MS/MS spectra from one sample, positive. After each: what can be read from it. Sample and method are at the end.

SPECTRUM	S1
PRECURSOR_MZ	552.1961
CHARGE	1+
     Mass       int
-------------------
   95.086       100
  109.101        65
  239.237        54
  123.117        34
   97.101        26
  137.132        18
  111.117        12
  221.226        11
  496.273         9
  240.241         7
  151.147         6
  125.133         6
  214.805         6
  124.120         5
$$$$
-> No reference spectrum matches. No confident formula. By mass alone: 137.132 C10H17+, 123.117 C9H15+, 109.101 C8H13+, 97.101 C7H13+, 95.086 C7H11+. Observed at 43.4 min.

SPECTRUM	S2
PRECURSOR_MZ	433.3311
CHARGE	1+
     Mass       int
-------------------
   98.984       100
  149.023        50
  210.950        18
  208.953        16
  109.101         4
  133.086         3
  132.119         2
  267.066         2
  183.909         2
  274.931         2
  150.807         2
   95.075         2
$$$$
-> Tentative composition C27H45O4+. Much of the strong signal is not assigned to this ion. Observed at 44.0 min.

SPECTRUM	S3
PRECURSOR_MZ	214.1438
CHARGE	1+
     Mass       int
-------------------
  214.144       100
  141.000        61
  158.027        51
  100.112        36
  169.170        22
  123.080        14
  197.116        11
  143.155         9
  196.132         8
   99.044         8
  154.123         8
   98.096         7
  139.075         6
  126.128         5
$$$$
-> Peaks explained: 197.116 C11H17O3+, 123.080 C8H11O+, 100.112 C6H14N+. C11H20NO3+; most likely C11H19NO3 as [M+H]+. No structure assigned. Observed at 41.3 min.

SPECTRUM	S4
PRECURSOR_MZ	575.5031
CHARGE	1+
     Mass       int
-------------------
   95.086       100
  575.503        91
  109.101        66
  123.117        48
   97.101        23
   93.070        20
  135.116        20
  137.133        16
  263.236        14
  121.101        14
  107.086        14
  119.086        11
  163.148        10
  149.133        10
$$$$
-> Main product ions: 109.101 C8H13+, 95.086 C7H11+. Tentative composition C37H67O4+. Observed at 43.5 min.

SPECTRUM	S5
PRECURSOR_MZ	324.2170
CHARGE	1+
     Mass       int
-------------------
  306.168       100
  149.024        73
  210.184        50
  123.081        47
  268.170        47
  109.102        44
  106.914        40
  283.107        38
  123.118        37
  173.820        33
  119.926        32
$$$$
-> Fragments: 210.184 C13H24NO+, 149.024 C8H5O3+, 123.081 C8H11O+. Tentative composition C18H30NO4+. Observed at 42.7 min.

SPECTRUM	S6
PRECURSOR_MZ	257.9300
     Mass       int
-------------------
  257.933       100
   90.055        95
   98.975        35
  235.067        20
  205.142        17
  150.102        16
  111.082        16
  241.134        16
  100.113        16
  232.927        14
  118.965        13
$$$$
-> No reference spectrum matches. No confident formula. Observed at 41.5 min.

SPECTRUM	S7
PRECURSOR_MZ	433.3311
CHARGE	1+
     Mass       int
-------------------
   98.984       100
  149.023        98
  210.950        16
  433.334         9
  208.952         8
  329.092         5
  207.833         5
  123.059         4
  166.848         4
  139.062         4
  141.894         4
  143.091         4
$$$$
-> Tentative composition C27H45O4+. Much of the strong signal is not assigned to this ion. Observed at 41.9 min.

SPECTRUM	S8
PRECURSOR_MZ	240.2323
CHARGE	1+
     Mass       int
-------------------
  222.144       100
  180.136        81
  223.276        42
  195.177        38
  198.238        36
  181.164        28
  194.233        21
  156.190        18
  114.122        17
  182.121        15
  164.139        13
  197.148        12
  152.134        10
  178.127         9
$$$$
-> Composition C15H30NO+; not identified further. A better scan would help confirm this. Much of the strong signal is not assigned to this ion. Observed at 42.0 min.

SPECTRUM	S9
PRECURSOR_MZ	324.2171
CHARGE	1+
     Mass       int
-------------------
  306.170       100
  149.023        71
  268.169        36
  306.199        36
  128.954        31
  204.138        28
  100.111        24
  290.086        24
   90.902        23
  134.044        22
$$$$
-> Tentative composition C18H30NO4+. A better scan would help confirm this. Observed at 43.8 min.

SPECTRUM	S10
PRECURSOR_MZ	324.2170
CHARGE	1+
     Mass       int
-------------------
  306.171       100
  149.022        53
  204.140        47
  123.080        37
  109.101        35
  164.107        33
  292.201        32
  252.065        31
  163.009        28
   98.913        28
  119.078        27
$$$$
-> Assigned ions: 204.140 C13H18NO+, 149.022 C8H5O3+, 123.080 C8H11O+. Tentative composition C18H30NO4+. Observed at 41.7 min.

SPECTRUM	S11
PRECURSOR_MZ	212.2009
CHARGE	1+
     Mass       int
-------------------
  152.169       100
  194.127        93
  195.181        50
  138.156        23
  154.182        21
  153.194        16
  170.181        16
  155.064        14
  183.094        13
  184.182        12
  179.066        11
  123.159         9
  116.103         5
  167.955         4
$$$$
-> Tentative composition C13H26NO+. Much of the strong signal is not assigned to this ion. Observed at 40.5 min.

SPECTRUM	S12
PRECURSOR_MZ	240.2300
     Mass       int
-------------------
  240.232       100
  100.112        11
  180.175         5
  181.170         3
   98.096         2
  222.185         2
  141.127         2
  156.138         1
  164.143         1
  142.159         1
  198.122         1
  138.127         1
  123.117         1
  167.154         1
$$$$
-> Peaks explained: 180.175 C12H22N+, 156.138 C9H18NO+, 142.159 C9H20N+, 141.127 C9H17O+, 100.112 C6H14N+, 98.096 C6H12N+. C15H30NO+; most likely C15H29NO as [M+H]+. No structure assigned. Observed at 40.8 min.

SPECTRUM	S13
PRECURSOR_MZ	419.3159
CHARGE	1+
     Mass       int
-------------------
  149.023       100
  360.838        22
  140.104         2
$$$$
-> C26H43O4+; most likely C26H42O4 as [M+H]+. No structure assigned. Class: Benzene and substituted derivatives. Observed at 42.2 min.
Candidates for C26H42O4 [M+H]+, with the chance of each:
  Diisononyl phthalate, CC(C)CCCCCCOC(=O)c1ccccc1C(=O)OCCCCCCC(C)C 0.30
  2-(16-methylheptadecoxycarbonyl)benzoic acid, CC(C)CCCCCCCCCCCCCCCOC(=O)c1ccccc1C(=O)O 0.05
  Octyl decyl phthalate, CCCCCCCCCCOC(=O)c1ccccc1C(=O)OCCCCCCCC 0.03
  none of these 0.62

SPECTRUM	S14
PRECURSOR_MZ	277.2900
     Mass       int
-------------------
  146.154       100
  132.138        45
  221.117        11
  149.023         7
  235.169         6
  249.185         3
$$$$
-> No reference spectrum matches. No confident formula. Observed at 42.1 min.

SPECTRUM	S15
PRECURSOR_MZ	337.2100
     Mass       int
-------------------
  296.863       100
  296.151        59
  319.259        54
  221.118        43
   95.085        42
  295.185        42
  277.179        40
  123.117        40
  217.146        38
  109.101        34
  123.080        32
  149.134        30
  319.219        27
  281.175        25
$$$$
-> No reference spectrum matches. No confident formula. By mass alone: 123.117 C9H15+, 109.101 C8H13+, 95.085 C7H11+. Observed at 40.9 min.

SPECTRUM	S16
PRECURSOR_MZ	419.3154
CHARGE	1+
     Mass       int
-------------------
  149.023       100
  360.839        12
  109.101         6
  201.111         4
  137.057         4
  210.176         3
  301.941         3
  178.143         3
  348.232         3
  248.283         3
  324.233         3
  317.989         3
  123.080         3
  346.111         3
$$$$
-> Main product ions: 201.111 C10H17O4+, 149.023 C8H5O3+, 109.101 C8H13+. Tentative composition C26H43O4+. Class: Benzene and substituted derivatives. Observed at 44.3 min.
Candidates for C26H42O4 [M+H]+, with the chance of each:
  Octyl decyl phthalate, CCCCCCCCCCOC(=O)c1ccccc1C(=O)OCCCCCCCC 0.05
  Diisononyl phthalate, CC(C)CCCCCCOC(=O)c1ccccc1C(=O)OCCCCCCC(C)C 0.04
  2-O-(5-methylhexyl) 1-O-undecyl benzene-1,2-dicarboxylate, CCCCCCCCCCCOC(=O)c1ccccc1C(=O)OCCCCC(C)C 0.04
  1-O-dodecyl 2-O-(4-methylpentyl) benzene-1,2-dicarboxylate, CCCCCCCCCCCCOC(=O)c1ccccc1C(=O)OCCCC(C)C 0.03
  none of these 0.84

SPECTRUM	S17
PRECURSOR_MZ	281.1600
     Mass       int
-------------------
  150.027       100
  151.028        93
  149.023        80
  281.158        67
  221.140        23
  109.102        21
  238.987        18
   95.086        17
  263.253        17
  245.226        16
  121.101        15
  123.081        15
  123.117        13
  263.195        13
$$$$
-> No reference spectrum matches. No confident formula. Mass differences fit C2H4O2 to 221.140. By mass alone: 121.101 C9H13+. Observed at 42.3 min.

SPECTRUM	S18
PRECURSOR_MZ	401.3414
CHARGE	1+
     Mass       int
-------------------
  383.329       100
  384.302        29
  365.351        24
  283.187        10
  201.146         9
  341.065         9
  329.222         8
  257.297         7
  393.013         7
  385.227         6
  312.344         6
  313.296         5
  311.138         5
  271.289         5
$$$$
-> C27H45O2+; most likely C27H44O2 as [M+H]+. No structure assigned. Class: Steroids and steroid derivatives. Observed at 41.3 min.
Candidates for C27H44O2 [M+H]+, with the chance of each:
  Colestolone, CC(C)CCCC(C)C1CC(=O)C2=C3CCC4CC(O)CCC4(C)C3CCC21C 0.26
  CC(C)CCCC(C)C1CCC2C3=C(CCC21C)C1(C)CCC(O)CC1CC3=O 0.19
  CC(C)CCCC(C)C1CCC2=C3C(=O)CC4CC(O)CCC4(C)C3CCC21C 0.11
  CC(C)CCCC(C)C1CCC2C3=C(C(=O)CC21C)C1(C)CCC(O)CC1CC3 0.09
  none of these 0.35

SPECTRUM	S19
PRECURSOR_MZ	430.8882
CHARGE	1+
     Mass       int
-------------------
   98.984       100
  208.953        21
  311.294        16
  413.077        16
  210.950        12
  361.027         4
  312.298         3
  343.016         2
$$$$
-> Likely inorganic or metal-containing ion. Observed at 41.3 min.

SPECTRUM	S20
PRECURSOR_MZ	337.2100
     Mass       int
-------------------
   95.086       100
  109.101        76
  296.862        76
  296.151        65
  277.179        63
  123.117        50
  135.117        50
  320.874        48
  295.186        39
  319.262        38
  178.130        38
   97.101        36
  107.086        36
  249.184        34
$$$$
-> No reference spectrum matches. No confident formula. By mass alone: 135.117 C10H15+, 123.117 C9H15+, 109.101 C8H13+, 97.101 C7H13+, 95.086 C7H11+. Observed at 42.0 min.

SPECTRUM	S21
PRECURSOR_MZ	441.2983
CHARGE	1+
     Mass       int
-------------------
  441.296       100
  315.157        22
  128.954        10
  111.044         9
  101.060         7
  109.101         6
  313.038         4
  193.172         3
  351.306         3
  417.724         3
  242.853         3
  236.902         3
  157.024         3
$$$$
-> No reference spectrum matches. No confident formula. By mass alone: 111.044 C6H7O2+, 109.101 C8H13+, 101.060 C5H9O2+. Observed at 40.5 min.

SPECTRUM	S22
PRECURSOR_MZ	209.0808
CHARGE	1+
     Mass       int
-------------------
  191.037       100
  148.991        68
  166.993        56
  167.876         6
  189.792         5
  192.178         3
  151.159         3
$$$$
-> Tentative composition C11H13O4+. Much of the strong signal is not assigned to this ion. Observed at 41.4 min.

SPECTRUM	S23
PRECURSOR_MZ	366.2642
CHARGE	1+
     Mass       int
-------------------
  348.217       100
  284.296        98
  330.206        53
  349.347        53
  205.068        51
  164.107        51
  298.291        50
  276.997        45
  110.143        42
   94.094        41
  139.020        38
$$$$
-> Tentative composition C21H36NO4+. Observed at 44.3 min.

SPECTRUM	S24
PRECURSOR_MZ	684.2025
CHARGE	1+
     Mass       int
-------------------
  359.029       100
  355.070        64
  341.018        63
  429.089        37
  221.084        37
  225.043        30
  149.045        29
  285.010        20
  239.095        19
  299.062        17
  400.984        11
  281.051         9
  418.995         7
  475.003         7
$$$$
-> Likely siloxane background ion. Observed at 43.2 min.

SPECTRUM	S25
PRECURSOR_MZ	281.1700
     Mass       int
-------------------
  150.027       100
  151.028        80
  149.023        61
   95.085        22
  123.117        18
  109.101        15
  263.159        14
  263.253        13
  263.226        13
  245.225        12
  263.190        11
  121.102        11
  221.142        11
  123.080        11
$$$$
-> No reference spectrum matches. No confident formula. By mass alone: 123.117 C9H15+, 121.102 C9H13+, 109.101 C8H13+. Observed at 43.4 min.

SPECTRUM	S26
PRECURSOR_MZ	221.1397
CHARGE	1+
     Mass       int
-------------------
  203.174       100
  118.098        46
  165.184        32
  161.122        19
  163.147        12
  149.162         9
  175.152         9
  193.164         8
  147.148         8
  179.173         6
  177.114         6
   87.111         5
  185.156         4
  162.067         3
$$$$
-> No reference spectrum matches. No confident formula. By mass alone: 147.148 C7H19N2O+, 118.098 C4H12N3O+. Observed at 41.3 min.

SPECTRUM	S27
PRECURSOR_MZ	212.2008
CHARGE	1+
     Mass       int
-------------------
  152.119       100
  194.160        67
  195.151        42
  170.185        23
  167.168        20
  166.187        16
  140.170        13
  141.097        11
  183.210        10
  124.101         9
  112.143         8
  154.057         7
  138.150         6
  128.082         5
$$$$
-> Tentative composition C13H26NO+. Much of the strong signal is not assigned to this ion. Observed at 42.0 min.

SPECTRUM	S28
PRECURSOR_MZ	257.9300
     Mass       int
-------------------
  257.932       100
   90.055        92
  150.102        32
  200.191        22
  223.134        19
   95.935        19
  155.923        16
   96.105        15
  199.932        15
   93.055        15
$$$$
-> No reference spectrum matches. No confident formula. Observed at 42.5 min.

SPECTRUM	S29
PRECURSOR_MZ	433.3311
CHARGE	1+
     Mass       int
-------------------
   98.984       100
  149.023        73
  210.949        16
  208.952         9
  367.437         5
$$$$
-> Tentative composition C27H45O4+. Much of the strong signal is not assigned to this ion. Observed at 40.8 min.

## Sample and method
Organism: Mus musculus; MERS coronavirus
Mass spectrometer: LTQ Orbitrap Velos
Study design: Lipidomics of lungs from hDPP4 transgenic mice infected with mouse-adapted icMERS-CoV at two doses, compared with mock-infected controls, sampled on days 2, 4 and 7. The study is part of a multi-omics compendium of host responses to viral infection.
Sample metadata: treatment: icMERS-CoV MA1 infection, 5x10^4 pfu; strain: C57BL/6J-hDPP4; time: day 7; dose: 5x10^4 pfu; material: lung; method: lipidomics LC-MS/MS positive mode, LTQ Orbitrap Velos, HSS T3
Data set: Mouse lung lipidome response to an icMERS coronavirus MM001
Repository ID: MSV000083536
